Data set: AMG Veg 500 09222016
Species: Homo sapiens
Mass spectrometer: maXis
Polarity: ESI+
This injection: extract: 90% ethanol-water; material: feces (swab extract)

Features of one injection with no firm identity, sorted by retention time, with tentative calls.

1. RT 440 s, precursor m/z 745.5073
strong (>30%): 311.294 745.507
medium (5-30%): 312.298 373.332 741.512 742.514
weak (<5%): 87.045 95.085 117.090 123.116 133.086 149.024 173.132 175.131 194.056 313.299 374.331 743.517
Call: Likely CCCCCCCCCCCCCCCCCC(=O)OCCOCCOCCOCCOCCOCCOCCOCCOCCOC(C)=O or a close isomer (C38H74O12, [M+Na]+).
Ranked candidates for C38H74O12 [M+Na]+: CCCCCCCCCCCCCCCCCC(=O)OCCOCCOCCOCCOCCOCCOCCOCCOCCOC(C)=O 72%; something else 28%

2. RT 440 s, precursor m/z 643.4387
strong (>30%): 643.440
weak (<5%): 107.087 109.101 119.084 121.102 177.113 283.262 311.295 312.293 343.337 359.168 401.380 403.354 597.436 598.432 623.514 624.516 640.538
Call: Mass differences fit CH2O2 to 597.436. Composition C33H64NaO10+; not identified further. Another ion of the same compound would help confirm this.

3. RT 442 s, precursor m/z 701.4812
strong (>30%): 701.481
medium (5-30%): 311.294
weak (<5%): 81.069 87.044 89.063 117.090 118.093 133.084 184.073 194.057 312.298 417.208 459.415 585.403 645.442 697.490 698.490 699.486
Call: Likely CCCCCCCCCCCCCCCCCC(=O)OCCOCCOCCOCCOCCOCCOCCOCCOC(C)=O or a close isomer (C36H70O11, [M+Na]+).
Ranked candidates for C36H70O11 [M+Na]+: CCCCCCCCCCCCCCCCCC(=O)OCCOCCOCCOCCOCCOCCOCCOCCOC(C)=O 71%; something else 29%

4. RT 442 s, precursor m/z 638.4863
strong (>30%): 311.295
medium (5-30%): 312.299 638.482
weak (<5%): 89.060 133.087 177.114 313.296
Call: Tentatively CCCCCCCCCCCCCCCCCC(=O)OCCOCCOCCOCCOCCOCCOCCC(=O)O or a related isomer (C33H64O10, [M+NH4]+).
Ranked candidates for C33H64O10 [M+NH4]+: CCCCCCCCCCCCCCCCCC(=O)OCCOCCOCCOCCOCCOCCOCCC(=O)O 39%; CCCCCCCCCCCCCCCCCC(=O)OCCOCCOCCOCCOCCOCCOCC(=O)OC 7%; CCCCCCCCCCCCCCCCCC(=O)OCCOCC(OCCO)C1OCC(OCCO)C1OCCCO 3%; something else 51%

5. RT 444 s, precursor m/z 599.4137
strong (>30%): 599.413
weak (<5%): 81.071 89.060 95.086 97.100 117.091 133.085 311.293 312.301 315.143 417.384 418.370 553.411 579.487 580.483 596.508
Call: Mass differences fit CH2O2 to 553.411. Tentative composition C33H59O9+.
Ranked candidates for C33H60O10 [M+H-H2O]+: Nonoxynol-9, CCCCCCCCCc1ccc(OCCOCCOCCOCCOCCOCCOCCOCCOCCO)cc1 30%; something else 70%

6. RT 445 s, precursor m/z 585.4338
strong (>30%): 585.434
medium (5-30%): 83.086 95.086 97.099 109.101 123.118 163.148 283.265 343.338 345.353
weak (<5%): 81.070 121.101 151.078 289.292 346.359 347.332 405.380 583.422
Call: Small ions: 163.148 C12H19+, 123.118 C9H15+, 109.101 C8H13+, 95.086 C7H11+, 83.086 C6H11+. No confident formula. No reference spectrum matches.

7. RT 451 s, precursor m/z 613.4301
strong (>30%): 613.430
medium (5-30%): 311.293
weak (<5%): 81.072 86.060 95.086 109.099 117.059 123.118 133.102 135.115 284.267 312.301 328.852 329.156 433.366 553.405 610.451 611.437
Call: Mass differences fit C6H12O6 to 433.366. Tentative composition C32H62NaO9+. This scan alone may not settle the call.

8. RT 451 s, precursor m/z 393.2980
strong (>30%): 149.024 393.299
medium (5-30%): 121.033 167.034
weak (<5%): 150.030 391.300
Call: Composition C22H42NaO4+; not identified further. Another ion of the same compound would help confirm this.
